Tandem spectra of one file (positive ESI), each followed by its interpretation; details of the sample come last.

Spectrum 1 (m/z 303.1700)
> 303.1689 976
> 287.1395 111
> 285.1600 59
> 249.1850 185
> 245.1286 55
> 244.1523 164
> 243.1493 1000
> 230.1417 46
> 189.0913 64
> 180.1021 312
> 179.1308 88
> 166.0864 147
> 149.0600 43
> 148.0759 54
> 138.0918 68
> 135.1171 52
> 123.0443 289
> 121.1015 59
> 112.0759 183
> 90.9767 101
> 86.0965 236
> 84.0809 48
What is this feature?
Mass differences fit C2H4O2 to 243.1493. Ranked ion formulas (unconfirmed): C17H23N2O3+, score 0.88. The first would be C17H22N2O3 as [M+H]+. Under C17H23N2O3+: peaks explained: 287.1395 C16H19N2O3+, 285.1600 C17H21N2O2+, 245.1286 C14H17N2O2+, 243.1493 C15H19N2O+, 189.0913 C12H13O2+, 180.1021 C10H14NO2+, 166.0864 C9H12NO2+, 149.0600 C9H9O2+, 148.0759 C9H10NO+, 138.0918 C8H12NO+, 135.1171 C10H15+, 123.0443 C7H7O2+, 121.1015 C9H13+, 112.0759 C6H10NO+, 86.0965 C5H12N+, 84.0809 C5H10N+. Observed at 240 s.

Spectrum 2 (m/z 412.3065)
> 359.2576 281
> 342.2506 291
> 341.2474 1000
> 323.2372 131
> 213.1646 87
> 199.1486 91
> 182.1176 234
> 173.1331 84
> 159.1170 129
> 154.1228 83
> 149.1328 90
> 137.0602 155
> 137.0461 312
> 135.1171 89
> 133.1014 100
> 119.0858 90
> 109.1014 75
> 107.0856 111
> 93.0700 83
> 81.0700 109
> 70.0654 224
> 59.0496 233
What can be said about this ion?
Best ion formula, uncertain: C23H42NO5+. Observed at 240 s.
Peaks:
359.2576 C23H35O3+
341.2474 C23H33O2+
323.2372 C23H31O+
213.1646 C16H21+
199.1486 C15H19+
182.1176 C10H16NO2+
173.1331 C13H17+
159.1170 C12H15+
154.1228 C9H16NO+
149.1328 C11H17+
137.0602 C8H9O2+
135.1171 C10H15+
133.1014 C10H13+
119.0858 C9H11+
109.1014 C8H13+
107.0856 C8H11+
93.0700 C7H9+
81.0700 C6H9+
59.0496 C3H7O+

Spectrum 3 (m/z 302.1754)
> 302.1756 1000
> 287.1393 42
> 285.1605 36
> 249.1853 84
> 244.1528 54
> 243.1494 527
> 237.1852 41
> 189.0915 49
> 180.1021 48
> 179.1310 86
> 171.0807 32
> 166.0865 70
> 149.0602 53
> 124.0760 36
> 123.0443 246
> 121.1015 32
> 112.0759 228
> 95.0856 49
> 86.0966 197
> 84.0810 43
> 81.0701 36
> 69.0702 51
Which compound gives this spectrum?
Likely formula C18H23NO3 ([M+H]+, ion C18H24NO3+). Observed at 240 s.
Chance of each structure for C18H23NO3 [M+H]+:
O=C(C=CC=CCCc1ccc(O)c(O)c1)N1CCCCC1 (in silico) (17%)
none of these (83%)
Peaks:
302.1756 C18H24NO3+ (precursor)
189.0915 C12H13O2+
180.1021 C10H14NO2+
179.1310 C11H17NO+•
171.0807 C12H11O+
166.0865 C9H12NO2+
149.0602 C9H9O2+
124.0760 C7H10NO+
123.0443 C7H7O2+
121.1015 C9H13+
112.0759 C6H10NO+
95.0856 C7H11+
86.0966 C5H12N+
84.0810 C5H10N+
81.0701 C6H9+
69.0702 C5H9+

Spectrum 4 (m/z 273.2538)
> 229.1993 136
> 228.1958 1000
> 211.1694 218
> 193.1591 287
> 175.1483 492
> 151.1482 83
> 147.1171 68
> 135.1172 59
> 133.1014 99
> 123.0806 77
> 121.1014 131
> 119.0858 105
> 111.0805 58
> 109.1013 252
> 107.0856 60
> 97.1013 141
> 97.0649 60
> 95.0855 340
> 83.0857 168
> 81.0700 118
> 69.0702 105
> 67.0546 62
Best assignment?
Mass differences fit C2H7N to 228.1958. Low-mass fragments fit 151.1482 C11H19+, 109.1013 C8H13+, 97.1013 C7H13+, 95.0855 C7H11+, 83.0857 C6H11+, 81.0700 C6H9+, 69.0702 C5H9+, 67.0546 C5H7+. Ranked ion formulas (unconfirmed): C15H33N2O2+, score 0.18. Observed at 242 s.

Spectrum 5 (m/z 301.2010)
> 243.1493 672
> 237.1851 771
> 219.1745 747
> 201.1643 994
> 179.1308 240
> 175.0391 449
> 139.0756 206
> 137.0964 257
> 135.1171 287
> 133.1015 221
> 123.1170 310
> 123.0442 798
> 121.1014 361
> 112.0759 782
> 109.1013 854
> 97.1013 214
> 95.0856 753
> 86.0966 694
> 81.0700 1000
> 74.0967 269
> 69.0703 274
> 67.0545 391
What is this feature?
Mass differences fit CH2O2 + H2O to 237.1851. Low-mass fragments fit 139.0756 C8H11O2+, 137.0964 C9H13O+, 135.1171 C10H15+, 123.1170 C9H15+, 121.1014 C9H13+, 112.0759 C6H10NO+, 109.1013 C8H13+, 97.1013 C7H13+, 95.0856 C7H11+, 86.0966 C5H12N+, 81.0700 C6H9+, 74.0967 C4H12N+, 69.0703 C5H9+, 67.0545 C5H7+. Possible markers: 86.0966 (leucine or isoleucine immonium). Observed at 243 s.

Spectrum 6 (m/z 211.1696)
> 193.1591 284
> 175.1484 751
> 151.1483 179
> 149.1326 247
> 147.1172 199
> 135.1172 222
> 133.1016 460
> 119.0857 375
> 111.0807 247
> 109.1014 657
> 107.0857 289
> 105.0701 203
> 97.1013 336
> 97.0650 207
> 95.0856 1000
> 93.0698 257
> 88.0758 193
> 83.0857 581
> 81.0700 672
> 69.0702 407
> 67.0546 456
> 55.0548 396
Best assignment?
Mass differences fit H2O to 193.1591, 2 H2O to 175.1484, C2H4O2 to 151.1483. Low-mass fragments fit 151.1483 C11H19+, 149.1326 C11H17+, 135.1172 C10H15+, 111.0807 C7H11O+, 109.1014 C8H13+, 107.0857 C8H11+, 97.1013 C7H13+, 97.0650 C6H9O+, 95.0856 C7H11+, 93.0698 C7H9+, 83.0857 C6H11+, 81.0700 C6H9+, 69.0702 C5H9+, 67.0546 C5H7+, 55.0548 C4H7+. Observed at 245 s.

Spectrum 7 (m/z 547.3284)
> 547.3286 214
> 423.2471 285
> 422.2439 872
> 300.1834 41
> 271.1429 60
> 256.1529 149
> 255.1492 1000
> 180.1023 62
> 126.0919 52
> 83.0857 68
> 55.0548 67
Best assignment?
Likely formula C32H42N4O4 ([M+H]+, ion C32H43N4O4+). Likely class: Tetrapyrroles and derivatives. Observed at 246 s.
Peaks:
547.3286 C32H43N4O4+ (precursor)
422.2439 C25H32N3O3+
255.1492 C16H19N2O+
180.1023 C10H14NO2+
126.0919 C7H12NO+
83.0857 C6H11+
55.0548 C4H7+

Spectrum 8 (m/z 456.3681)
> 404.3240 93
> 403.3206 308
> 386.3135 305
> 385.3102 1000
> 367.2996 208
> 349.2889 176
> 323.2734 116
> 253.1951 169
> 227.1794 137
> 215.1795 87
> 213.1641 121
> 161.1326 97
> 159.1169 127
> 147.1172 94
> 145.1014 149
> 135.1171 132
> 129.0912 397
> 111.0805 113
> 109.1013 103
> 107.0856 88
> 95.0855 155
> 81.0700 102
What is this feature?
Tentatively CC(O)C(O)CCC(C)C1CCC2C3C(O)CC4CC(O)CCC4(C)C3CC(O)C12C or a related isomer (C26H46O5, [M+NH4]+). Likely class: Steroids and steroid derivatives. Observed at 249 s.
Chance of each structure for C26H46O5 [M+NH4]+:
CC(O)C(O)CCC(C)C1CCC2C3C(O)CC4CC(O)CCC4(C)C3CC(O)C12C (22%)
CC(CCC(O)CCO)C1CCC2C3C(O)CC4CC(O)CCC4(C)C3CC(O)C12C (13%)
none of these (65%)
Peaks:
403.3206 C26H43O3+
385.3102 C26H41O2+
367.2996 C26H39O+
323.2734 C24H35+
227.1794 C17H23+
215.1795 C16H23+
213.1641 C16H21+
161.1326 C12H17+
159.1169 C12H15+
147.1172 C11H15+
145.1014 C11H13+
135.1171 C10H15+
129.0912 C7H13O2+
111.0805 C7H11O+
109.1013 C8H13+
107.0856 C8H11+
95.0855 C7H11+
81.0700 C6H9+

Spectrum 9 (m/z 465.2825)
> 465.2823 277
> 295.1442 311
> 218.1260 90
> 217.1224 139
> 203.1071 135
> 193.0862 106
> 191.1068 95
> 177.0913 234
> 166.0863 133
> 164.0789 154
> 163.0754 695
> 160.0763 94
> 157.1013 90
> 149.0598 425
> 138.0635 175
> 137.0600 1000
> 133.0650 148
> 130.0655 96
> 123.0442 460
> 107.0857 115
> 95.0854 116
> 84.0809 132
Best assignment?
Low-mass fragments fit 157.1013 C12H13+, 137.0600 C8H9O2+, 130.0655 C9H8N+, 123.0442 C7H7O2+, 107.0857 C8H11+, 95.0854 C7H11+, 84.0809 C5H10N+. Observed at 251 s.

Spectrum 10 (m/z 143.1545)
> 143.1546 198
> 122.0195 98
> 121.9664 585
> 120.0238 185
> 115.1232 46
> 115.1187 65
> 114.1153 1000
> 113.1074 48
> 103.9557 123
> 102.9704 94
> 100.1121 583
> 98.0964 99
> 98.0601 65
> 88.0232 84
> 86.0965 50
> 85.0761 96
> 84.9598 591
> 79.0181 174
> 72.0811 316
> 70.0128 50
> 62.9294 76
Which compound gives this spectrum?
Likely formula C8H18N2 ([M+H]+, ion C8H19N2+). Observed at 252 s.
Peaks:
143.1546 C8H19N2+ (precursor)
115.1232 C6H15N2+
113.1074 C6H13N2+
100.1121 C6H14N+
98.0964 C6H12N+
86.0965 C5H12N+
85.0761 C4H9N2+
72.0811 C4H10N+

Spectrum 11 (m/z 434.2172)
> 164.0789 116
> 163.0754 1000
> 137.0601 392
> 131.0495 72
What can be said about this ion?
Tentatively COc1cc(CCC(=O)CC(O)CC(=O)CCc2ccc(O)c(OC)c2)ccc1O or a related isomer (C23H28O7, [M+NH4]+). Likely class: Diarylheptanoids. Observed at 252 s.
Chance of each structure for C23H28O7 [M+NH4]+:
COc1cc(CCC(=O)CC(CCc2ccc(O)c(OC)c2)OC(C)=O)ccc1O (26%)
COc1cc(CCC(=O)CC(O)CCc2ccc(OC(C)=O)c(OC)c2)ccc1O (18%)
COc1cc(CCC(=O)CC(O)CC(=O)CCc2ccc(O)c(OC)c2)ccc1O (4%)
none of these (52%)
Peaks:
163.0754 C10H11O2+
137.0601 C8H9O2+
131.0495 C9H7O+

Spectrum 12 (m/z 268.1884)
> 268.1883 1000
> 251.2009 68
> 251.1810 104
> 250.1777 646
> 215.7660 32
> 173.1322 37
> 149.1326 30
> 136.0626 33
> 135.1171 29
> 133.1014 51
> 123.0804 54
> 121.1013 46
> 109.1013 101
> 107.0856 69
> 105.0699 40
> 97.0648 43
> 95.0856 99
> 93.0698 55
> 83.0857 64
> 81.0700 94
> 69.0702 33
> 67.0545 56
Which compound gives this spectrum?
Mass differences fit H2O to 250.1777. Low-mass fragments fit 83.0857 C6H11+, 69.0702 C5H9+, 67.0545 C5H7+. Ranked ion formulas (unconfirmed): C13H27NNaO3+, score 0.38. Observed at 253 s.

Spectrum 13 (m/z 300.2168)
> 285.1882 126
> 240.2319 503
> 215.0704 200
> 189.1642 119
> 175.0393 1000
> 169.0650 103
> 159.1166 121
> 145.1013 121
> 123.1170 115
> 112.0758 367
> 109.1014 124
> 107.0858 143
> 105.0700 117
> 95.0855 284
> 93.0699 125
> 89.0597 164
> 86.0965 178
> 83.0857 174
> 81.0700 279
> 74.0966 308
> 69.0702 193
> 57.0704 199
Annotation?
Best ion formula, uncertain: C16H30NO4+. Observed at 254 s.
Peaks:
189.1642 C14H21+
159.1166 C12H15+
145.1013 C11H13+
123.1170 C9H15+
109.1014 C8H13+
107.0858 C8H11+
105.0700 C8H9+
95.0855 C7H11+
93.0699 C7H9+
83.0857 C6H11+
81.0700 C6H9+
69.0702 C5H9+
57.0704 C4H9+

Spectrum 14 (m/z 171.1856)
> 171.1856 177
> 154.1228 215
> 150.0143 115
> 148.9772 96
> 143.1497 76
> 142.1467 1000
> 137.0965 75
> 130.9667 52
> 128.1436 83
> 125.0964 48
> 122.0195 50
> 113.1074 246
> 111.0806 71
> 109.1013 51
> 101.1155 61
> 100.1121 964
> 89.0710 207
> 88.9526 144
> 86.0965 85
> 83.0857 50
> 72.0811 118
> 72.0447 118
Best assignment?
Likely formula C10H22N2 ([M+H]+, ion C10H23N2+). Observed at 254 s.
Chance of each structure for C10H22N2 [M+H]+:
N,N,N',N'-tetraethylethene-1,2-diamine, CCN(C=CN(CC)CC)CC (15%)
none of these (85%)
Peaks:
171.1856 C10H23N2+ (precursor)
128.1436 C8H18N+
113.1074 C6H13N2+
100.1121 C6H14N+
86.0965 C5H12N+
83.0857 C6H11+
72.0811 C4H10N+

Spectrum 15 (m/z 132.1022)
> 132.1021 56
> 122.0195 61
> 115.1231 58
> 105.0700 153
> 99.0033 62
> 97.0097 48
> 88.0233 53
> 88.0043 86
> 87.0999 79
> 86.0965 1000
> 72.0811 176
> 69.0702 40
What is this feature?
Tentatively Leucine, CC(C)CC(N)C(=O)O or a related isomer (C6H13NO2, [M+H]+). Likely class: Carboxylic acids and derivatives. Observed at 254 s.
Chance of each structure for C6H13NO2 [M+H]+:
Leucine, CC(C)CC(N)C(=O)O (69%)
Isoleucine, CCC(C)C(N)C(=O)O (5%)
none of these (26%)
Peaks:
132.1021 C6H14NO2+ (precursor)
86.0965 C5H12N+
72.0811 C4H10N+
69.0702 C5H9+

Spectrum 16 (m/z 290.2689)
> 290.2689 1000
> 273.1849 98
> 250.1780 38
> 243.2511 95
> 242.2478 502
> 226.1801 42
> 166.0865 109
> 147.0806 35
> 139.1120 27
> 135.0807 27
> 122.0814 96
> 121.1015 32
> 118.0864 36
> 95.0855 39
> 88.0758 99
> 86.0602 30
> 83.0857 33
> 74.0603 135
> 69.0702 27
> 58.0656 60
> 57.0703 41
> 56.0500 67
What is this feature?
Best ion formula, uncertain: C16H36NO3+. Observed at 255 s.
Peaks:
290.2689 C16H36NO3+ (precursor)
242.2478 C15H32NO+
139.1120 C9H15O+
122.0814 C4H12NO3+
121.1015 C9H13+
118.0864 C5H12NO2+
95.0855 C7H11+
88.0758 C4H10NO+
86.0602 C4H8NO+
83.0857 C6H11+
74.0603 C3H8NO+
69.0702 C5H9+
58.0656 C3H8N+
57.0703 C4H9+
56.0500 C3H6N+

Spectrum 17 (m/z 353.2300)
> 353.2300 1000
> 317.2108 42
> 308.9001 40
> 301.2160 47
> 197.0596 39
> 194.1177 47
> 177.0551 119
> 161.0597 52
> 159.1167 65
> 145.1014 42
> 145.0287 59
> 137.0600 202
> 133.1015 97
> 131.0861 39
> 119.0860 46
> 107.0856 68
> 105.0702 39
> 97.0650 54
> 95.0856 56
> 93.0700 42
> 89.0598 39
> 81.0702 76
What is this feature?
Best ion formula, uncertain: C18H34NaO5+. A better scan would help confirm this. Observed at 255 s.
Peaks:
353.2300 C18H34NaO5+ (precursor)
159.1167 C12H15+
145.1014 C11H13+
137.0600 C8H9O2+
133.1015 C10H13+
131.0861 C10H11+
119.0860 C9H11+
107.0856 C8H11+
105.0702 C8H9+
97.0650 C6H9O+
95.0856 C7H11+
93.0700 C7H9+
81.0702 C6H9+

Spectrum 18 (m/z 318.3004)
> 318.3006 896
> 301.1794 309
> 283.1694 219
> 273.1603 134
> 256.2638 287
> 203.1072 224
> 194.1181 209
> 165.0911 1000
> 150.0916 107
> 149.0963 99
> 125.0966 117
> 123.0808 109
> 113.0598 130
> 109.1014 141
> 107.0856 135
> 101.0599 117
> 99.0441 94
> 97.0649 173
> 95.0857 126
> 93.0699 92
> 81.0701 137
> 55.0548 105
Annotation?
Best ion formula, uncertain: C18H40NO3+. Observed at 257 s.

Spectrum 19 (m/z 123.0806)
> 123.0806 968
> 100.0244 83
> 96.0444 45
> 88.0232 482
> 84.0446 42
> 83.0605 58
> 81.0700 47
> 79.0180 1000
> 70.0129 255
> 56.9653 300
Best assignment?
Likely formula C8H10O ([M+H]+, ion C8H11O+). Observed at 258 s.

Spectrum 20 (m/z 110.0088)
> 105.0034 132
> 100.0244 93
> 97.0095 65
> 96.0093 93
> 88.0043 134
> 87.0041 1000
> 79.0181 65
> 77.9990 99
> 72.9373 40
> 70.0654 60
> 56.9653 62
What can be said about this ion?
Reads as magnesium adduct ion (MgC3H4NO2+). Observed at 258 s.

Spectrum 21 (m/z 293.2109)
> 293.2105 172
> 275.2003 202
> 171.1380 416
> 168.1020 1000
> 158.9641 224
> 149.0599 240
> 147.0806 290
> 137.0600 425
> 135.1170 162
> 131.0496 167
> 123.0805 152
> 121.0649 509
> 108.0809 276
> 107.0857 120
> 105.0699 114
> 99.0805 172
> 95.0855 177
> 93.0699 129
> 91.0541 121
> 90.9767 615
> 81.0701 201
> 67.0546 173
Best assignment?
Best ion formula, uncertain: C18H29O3+. Observed at 260 s.
Peaks:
293.2105 C18H29O3+ (precursor)
275.2003 C18H27O2+
171.1380 C10H19O2+
149.0599 C9H9O2+
147.0806 C10H11O+
137.0600 C8H9O2+
135.1170 C10H15+
131.0496 C9H7O+
123.0805 C8H11O+
121.0649 C8H9O+
107.0857 C8H11+
105.0699 C8H9+
99.0805 C6H11O+
95.0855 C7H11+
93.0699 C7H9+
91.0541 C7H7+
81.0701 C6H9+
67.0546 C5H7+

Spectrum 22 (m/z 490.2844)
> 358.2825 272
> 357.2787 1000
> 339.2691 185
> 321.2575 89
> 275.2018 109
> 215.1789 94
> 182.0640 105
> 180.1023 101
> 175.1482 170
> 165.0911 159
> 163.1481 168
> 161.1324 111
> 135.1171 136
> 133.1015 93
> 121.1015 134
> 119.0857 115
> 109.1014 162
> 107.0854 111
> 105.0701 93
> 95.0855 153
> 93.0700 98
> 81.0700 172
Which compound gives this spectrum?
Best ion formula, uncertain: C24H44NO7S+. Observed at 260 s.
Peaks:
275.2018 C18H27O2+
215.1789 C16H23+
182.0640 C9H12NOS+
180.1023 C10H14NO2+
175.1482 C13H19+
165.0911 C10H13O2+
163.1481 C12H19+
161.1324 C12H17+
135.1171 C10H15+
133.1015 C10H13+
121.1015 C9H13+
119.0857 C9H11+
109.1014 C8H13+
107.0854 C8H11+
105.0701 C8H9+
95.0855 C7H11+
93.0700 C7H9+
81.0700 C6H9+

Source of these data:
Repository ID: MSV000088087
